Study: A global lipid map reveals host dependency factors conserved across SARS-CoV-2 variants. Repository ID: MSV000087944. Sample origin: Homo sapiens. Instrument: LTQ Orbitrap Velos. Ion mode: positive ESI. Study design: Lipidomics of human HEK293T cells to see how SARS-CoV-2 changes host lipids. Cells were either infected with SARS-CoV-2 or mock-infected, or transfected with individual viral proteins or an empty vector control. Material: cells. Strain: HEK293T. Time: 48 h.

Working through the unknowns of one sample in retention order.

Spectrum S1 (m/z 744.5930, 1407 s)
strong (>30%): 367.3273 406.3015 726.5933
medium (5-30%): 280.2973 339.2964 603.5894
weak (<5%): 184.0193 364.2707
Ion formula C42H83NO7P+; adduct and structure open.

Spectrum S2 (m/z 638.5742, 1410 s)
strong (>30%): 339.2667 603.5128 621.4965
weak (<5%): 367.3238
Ion formula C39H76NO5+; adduct and structure open. This scan alone may not settle the call. Some main peaks are unassigned, so the spectrum may be mixed.

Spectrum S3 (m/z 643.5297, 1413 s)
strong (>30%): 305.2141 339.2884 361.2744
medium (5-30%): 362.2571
C39H72NaO5+; most likely C39H72O5 as [M+Na]+. No structure assigned.
Fragment ions: 339.2884 = C19H40NaO3+

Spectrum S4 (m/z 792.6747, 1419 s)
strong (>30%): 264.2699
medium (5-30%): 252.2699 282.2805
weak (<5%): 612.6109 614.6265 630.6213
Likely the lipid HexCer 42:2;O2 (C48H91NO8, [M+H-H2O]+).
Fragment ions: 252.2699 = C17H34N+; 264.2699 = C18H34N+; 282.2805 = C18H36NO+; 614.6265 = C42H80NO+

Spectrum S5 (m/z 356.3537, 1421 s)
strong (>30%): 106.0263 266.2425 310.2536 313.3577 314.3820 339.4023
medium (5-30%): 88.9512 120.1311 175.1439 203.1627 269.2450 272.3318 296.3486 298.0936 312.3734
Ion formula C22H46NO2+; adduct and structure open. Some main peaks are unassigned, so the spectrum may be mixed.

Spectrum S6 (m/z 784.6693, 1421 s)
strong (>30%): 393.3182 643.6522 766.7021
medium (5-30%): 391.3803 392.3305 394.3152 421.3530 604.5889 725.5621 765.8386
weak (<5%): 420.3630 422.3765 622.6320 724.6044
Best ion formula, uncertain: C46H90NO8+. This scan alone may not settle the call.

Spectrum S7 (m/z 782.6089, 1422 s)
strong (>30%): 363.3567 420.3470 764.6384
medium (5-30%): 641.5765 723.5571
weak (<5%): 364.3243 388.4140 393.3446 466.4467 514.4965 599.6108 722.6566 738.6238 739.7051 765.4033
Best ion formula, uncertain: C45H85NO7P+.

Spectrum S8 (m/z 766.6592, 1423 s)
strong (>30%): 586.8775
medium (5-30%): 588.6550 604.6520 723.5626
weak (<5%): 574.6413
Ion formula C46H88NO7+; adduct and structure open. This scan alone may not settle the call. Some main peaks are unassigned, so the spectrum may be mixed.

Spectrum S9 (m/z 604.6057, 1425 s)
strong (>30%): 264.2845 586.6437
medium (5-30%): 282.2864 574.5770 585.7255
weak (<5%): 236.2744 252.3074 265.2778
Ion formula C40H78NO2+; adduct and structure open. This scan alone may not settle the call. Some main peaks are unassigned, so the spectrum may be mixed.

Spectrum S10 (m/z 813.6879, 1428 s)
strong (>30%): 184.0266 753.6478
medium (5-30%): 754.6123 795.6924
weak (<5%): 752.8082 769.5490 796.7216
Best ion formula, uncertain: C47H94N2O6P+. This scan alone may not settle the call.

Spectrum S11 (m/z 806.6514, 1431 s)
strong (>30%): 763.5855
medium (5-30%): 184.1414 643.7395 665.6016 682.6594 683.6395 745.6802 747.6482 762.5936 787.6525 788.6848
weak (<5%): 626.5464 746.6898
Best ion formula, uncertain: C46H89NNaO8+. Another ion of the same compound would help confirm this.

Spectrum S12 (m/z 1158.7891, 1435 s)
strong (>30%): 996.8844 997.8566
Best ion formula, uncertain: C60H113NNaO18+. Another ion of the same compound would help confirm this.

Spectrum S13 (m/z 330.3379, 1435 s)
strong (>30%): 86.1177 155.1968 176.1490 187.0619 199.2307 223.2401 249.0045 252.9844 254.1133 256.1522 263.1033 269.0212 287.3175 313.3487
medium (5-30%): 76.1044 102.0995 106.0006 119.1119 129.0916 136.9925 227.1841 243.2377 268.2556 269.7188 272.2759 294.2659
Best ion formula, uncertain: C20H44NO2+. Some main peaks are unassigned, so the spectrum may be mixed.

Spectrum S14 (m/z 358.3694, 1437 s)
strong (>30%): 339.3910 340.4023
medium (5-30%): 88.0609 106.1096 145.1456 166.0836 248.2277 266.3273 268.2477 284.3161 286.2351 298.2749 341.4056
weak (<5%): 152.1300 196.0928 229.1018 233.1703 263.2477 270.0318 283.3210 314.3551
Best ion formula, uncertain: C22H48NO2+. Some main peaks are unassigned, so the spectrum may be mixed.

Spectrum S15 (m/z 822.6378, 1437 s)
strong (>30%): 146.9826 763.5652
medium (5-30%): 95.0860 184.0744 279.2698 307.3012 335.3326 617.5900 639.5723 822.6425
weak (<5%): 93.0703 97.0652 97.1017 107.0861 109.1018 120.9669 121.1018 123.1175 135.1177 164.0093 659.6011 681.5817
C46H90NNaO7P+; most likely C46H90NO7P as [M+Na]+. No structure assigned. Likely class: Glycerophospholipids.
Fragment ions: 95.0860 = C7H11+; 97.0652 = C6H9O+; 109.1018 = C8H13+; 121.1018 = C9H13+; 135.1177 = C10H15+; 146.9826 = C2H5NaO4P+; 164.0093 = C2H8NNaO4P+; 279.2698 = C19H35O+; 307.3012 = C21H39O+; 335.3326 = C23H43O+; 763.5652 = C43H81NaO7P+ (loss of C3H9N); 822.6425 = C46H90NNaO7P+ (precursor)
